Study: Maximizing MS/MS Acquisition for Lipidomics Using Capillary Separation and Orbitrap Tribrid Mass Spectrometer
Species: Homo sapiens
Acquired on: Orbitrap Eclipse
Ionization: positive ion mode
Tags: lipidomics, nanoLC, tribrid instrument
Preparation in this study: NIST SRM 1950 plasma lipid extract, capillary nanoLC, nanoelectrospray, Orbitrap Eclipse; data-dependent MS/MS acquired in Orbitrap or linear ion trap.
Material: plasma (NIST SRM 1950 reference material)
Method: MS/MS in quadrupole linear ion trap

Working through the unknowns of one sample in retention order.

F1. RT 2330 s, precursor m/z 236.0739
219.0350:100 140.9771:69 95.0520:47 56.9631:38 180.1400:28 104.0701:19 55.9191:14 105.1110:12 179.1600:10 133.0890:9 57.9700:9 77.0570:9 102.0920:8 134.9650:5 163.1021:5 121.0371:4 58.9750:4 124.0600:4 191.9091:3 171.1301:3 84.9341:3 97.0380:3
Ion formula probably C12H14NO2S+.

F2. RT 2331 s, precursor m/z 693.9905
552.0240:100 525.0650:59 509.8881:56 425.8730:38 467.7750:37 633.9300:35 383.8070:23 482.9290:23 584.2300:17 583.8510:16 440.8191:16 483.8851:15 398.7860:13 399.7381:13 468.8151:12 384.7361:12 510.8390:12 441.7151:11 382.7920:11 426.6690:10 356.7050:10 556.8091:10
Likely inorganic or metal-containing ion. (p = 0.65)

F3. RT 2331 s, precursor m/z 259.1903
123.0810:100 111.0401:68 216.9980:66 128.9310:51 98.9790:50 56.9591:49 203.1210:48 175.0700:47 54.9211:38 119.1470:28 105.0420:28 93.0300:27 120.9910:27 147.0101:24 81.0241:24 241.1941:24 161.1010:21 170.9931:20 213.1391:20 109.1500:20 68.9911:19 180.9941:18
Ion formula probably C14H27O4+. Some main peaks are unassigned, so the spectrum may be mixed.
